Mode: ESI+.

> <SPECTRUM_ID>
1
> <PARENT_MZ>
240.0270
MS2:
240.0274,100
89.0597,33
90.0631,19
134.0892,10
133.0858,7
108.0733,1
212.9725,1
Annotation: By mass alone: 89.0597 C4H9O2+. No confident formula. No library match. Elutes at 577 s.

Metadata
Acquired on: Q Exactive HF
Run details: material: river surface water; setting: river, Luxembourg monitoring; extract: solid-phase extraction (HLB disk), acetonitrile/water 10:90; method: LC-HRMS Q Exactive HF, positive mode
Title: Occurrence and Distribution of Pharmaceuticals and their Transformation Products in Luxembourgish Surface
